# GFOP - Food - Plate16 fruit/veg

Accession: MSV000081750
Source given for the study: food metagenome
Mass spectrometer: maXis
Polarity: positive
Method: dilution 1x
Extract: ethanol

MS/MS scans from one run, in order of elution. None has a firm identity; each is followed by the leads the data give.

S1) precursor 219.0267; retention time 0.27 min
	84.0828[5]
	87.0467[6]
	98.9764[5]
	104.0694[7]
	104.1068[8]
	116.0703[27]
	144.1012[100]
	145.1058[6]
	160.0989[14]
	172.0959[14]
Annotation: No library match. Formula: undetermined.

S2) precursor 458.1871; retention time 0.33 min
	72.0808[21] <C4H10N+>
	116.0705[100] <C5H10NO2+>
	118.0857[99] <C5H12NO2+>
	127.0389[14] <C6H7O3+>
	132.1019[10] <C6H14NO2+>
	133.0607[27]
	145.0472[10]
	165.0559[11]
	218.0645[13]
	247.0448[18] <C9H11O8+>
Annotation: Best ion formula, uncertain: C17H32NO13+. Estimated probability 0.57.

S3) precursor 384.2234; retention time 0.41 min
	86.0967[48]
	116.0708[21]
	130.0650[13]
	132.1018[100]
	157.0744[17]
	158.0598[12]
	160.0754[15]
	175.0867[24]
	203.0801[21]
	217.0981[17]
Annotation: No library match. Formula: undetermined. Small ions: 132.1018 C6H14NO2+, 130.0650 C9H8N+, 116.0708 C5H10NO2+, 86.0967 C5H12N+. Often a marker: 86.0967 (leucine or isoleucine immonium); isomers are possible.

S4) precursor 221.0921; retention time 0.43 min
	85.0286[23] <C4H5O2+ loss of C7H8N2O>
	97.0292[11] <C5H5O2+ loss of C6H8N2O>
	127.0394[8] <C6H7O3+ loss of C5H6N2>
	130.0655[100] <C9H8N+ loss of C2H5NO3>
	132.0443[64] <C8H6NO+ loss of C3H7NO2>
	157.0757[31] <C10H9N2+ loss of CH2O2 + H2O>
	158.0607[50] <C10H8NO+ loss of CH5NO2>
	159.0669[7]
	160.0753[8] <C10H10NO+ loss of CH3NO2>
	175.0859[6] <C10H11N2O+ loss of CH2O2>
Annotation: Tentatively Oxindolylalanine, NC(CC1C(=O)Nc2ccccc21)C(=O)O (C11H12N2O3, [M+H]+). Estimated probability 0.53.
Structure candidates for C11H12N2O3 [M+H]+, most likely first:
  53% Oxindolylalanine, NC(CC1C(=O)Nc2ccccc21)C(=O)O
  3% 2-amino-3-(3-hydroxyindol-3-yl)propanoic acid, NC(CC1(O)C=Nc2ccccc21)C(=O)O
  3% NC1CC2(O)C(O)c3ccccc3N2C1=O (in silico)
  41% something else

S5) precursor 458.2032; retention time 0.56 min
	103.0547[4]
	120.0806[100] <C8H10N+>
	121.0831[9]
	131.0489[4] <C9H7O+>
	149.0594[8] <C9H9O2+>
	166.0863[82] <C9H12NO2+>
	167.0900[11]
	177.0547[4]
	349.1880[8]
Annotation: Ion C21H32NO10+, likely [M+H]+ of C21H31NO10; structure open. Estimated probability 0.86.

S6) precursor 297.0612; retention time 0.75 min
	73.0292[8] <C3H5O2+>
	85.0281[13] <C4H5O2+>
	95.0497[7] <C6H7O+>
	97.0287[15] <C5H5O2+>
	105.0342[100] <C7H5O+ loss of C6H8O7>
	106.0381[5]
	115.0397[17] <C5H7O3+ loss of C8H6O5>
	127.0400[5]
	138.0553[5]
	145.0487[6] <C6H9O4+ loss of C7H4O4>
Annotation: Ion C13H13O8+, likely [M+H]+ of C13H12O8; structure open. This scan alone may not settle the call. Estimated probability 0.71.

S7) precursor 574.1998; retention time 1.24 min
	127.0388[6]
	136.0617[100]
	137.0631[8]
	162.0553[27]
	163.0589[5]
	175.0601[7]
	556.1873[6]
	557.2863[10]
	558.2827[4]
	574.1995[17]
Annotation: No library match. Formula: undetermined. Small ions: 136.0617 C5H6N5+, 127.0388 C6H7O3+. Often a marker: 136.0617 (protonated adenine); isomers are possible.

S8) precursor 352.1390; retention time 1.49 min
	85.0262[3]
	127.0367[6]
	144.0804[7] <C10H10N+>
	173.0820[4]
	190.0867[100] <C11H12NO2+ loss of C6H10O5>
	191.0884[8]
	192.0656[8] <C10H10NO3+ loss of C7H12O4>
	332.2170[3]
	350.2337[41]
	352.1402[65] <precursor>
Annotation: Ion C17H22NO7+, likely [M+H]+ of C17H21NO7; structure open. This scan alone may not settle the call. Estimated probability 0.89.
Structure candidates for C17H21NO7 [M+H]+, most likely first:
  7% Cn1c(=O)cc(COC2OC(CO)C(O)C(O)C2O)c2ccccc21 (in silico)
  6% Cn1c(COC2OC(CO)C(O)C(O)C2O)cc(=O)c2ccccc21 (in silico)
  87% something else
